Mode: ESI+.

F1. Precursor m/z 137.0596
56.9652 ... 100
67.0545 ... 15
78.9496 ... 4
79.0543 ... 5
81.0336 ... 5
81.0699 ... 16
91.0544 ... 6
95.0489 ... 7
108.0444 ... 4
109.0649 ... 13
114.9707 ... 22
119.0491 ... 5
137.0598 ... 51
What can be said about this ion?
The ion is C8H9O2+. RT 1.5 min.

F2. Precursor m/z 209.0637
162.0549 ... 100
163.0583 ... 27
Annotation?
Ion C10H10NO4+, likely [M+H]+ of C10H9NO4; structure open. What was isolated is the M+1 isotope of that ion. RT 1.5 min.

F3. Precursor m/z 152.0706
70.9421 ... 9
110.0600 ... 100 <C6H8NO+ loss of C2H2O>
111.0632 ... 4
111.9681 ... 17
129.9790 ... 6
152.0706 ... 5 <precursor>
Best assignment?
[M+H]+ of C8H9NO2, probably Acetaminophen, CC(=O)Nc1ccc(O)cc1. RT 1.3 min.
Structure candidates for C8H9NO2 [M+H]+, most likely first: 0.73 Acetaminophen, CC(=O)Nc1ccc(O)cc1; 0.05 2-Acetamidophenol, CC(=O)Nc1ccccc1O; 0.22 none of these

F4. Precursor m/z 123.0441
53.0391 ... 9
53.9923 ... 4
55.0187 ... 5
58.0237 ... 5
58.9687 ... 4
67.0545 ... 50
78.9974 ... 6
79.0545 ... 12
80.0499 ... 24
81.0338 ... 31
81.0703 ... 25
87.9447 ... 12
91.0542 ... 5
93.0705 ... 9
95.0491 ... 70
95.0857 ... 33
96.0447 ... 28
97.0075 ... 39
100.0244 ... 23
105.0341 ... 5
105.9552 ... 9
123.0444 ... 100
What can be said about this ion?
The ion is C7H7O2+. RT 1.3 min.

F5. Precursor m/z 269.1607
84.0810 ... 8 <C5H10N+>
86.0964 ... 5 <C5H12N+>
110.0712 ... 100 <C5H8N3+>
162.0548 ... 58 <C9H8NO2+>
164.1070 ... 48 <C10H14NO+>
178.1339 ... 7 <C10H16N3+ loss of C2H5NO3>
181.1331 ... 7 <C10H17N2O+ loss of C2H4N2O2>
223.1588 ... 5
242.0124 ... 26
What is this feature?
Ion C12H21N4O3+, likely [M+H]+ of C12H20N4O3; structure open. Likely class: Carboxylic acids and derivatives. RT 1.2 min.
Structure candidates for C12H20N4O3 [M+H]+, most likely first: 0.22 Histidinyl-Isoleucine, CCC(C)C(NC(=O)C(N)Cc1c[nH]cn1)C(=O)O; 0.21 Histidinyl-Leucine, CC(C)CC(NC(=O)C(N)Cc1c[nH]cn1)C(=O)O; 0.57 none of these

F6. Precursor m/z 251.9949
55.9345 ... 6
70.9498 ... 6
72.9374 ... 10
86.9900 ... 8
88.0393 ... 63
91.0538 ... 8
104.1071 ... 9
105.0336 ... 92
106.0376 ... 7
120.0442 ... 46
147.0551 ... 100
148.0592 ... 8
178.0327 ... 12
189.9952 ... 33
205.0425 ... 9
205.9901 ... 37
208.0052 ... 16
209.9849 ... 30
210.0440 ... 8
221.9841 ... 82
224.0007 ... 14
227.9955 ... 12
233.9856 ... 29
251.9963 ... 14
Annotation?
Losses from the precursor: H2O to 233.9856, CH2O to 221.9841, C2H2O to 209.9849, CH2O2 to 205.9901. RT 1.5 min.

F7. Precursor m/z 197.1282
95.0851 ... 5 <C7H11+>
113.9635 ... 5
123.0441 ... 55 <C7H7O2+ loss of C3H10N2>
131.9741 ... 5
134.0966 ... 31 <C9H12N+ loss of CH5NO2>
137.0595 ... 7 <C8H9O2+ loss of C2H8N2>
140.0702 ... 39 <C7H10NO2+ loss of C3H7N>
151.0750 ... 8 <C9H11O2+ loss of CH6N2>
161.0599 ... 18
169.1334 ... 8 <C9H17N2O+ loss of CO>
179.0702 ... 100
197.1283 ... 41 <precursor>
Which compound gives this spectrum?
Tentative composition C10H17N2O2+. This spectrum alone may not be enough to confirm it. RT 1.2 min.

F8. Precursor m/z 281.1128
67.0546 ... 6 <C5H7+>
70.0290 ... 28 <C3H4NO+>
76.0395 ... 8 <C2H6NO2+>
84.0806 ... 7 <C5H10N+>
88.0742 ... 6
101.0414 ... 7
114.0548 ... 9 <C5H8NO2+>
120.0805 ... 100 <C8H10N+>
141.1768 ... 8
143.0533 ... 9
166.0865 ... 29 <C9H12NO2+>
170.0803 ... 10 <C8H12NO3+>
207.0495 ... 7
218.0838 ... 8
235.1083 ... 30 <C12H15N2O3+ loss of CH2O2>
What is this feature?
Tentatively beta-aspartyl-phenylalanine, NC(CC(=O)NC(Cc1ccccc1)C(=O)O)C(=O)O (C13H16N2O5, [M+H]+). RT 1.2 min.
Structure candidates for C13H16N2O5 [M+H]+, most likely first: 0.58 beta-aspartyl-phenylalanine, NC(CC(=O)NC(Cc1ccccc1)C(=O)O)C(=O)O; 0.05 Asp-Phe, NC(CC(=O)O)C(=O)NC(Cc1ccccc1)C(=O)O; 0.37 none of these

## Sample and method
Sample origin: Mus musculus
Mass spectrometer: Q Exactive
Method: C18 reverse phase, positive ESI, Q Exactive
Extract: methanol-water (1:1)
Sex: female
Data set: ABX 3D Mouse Plates 17-21
MassIVE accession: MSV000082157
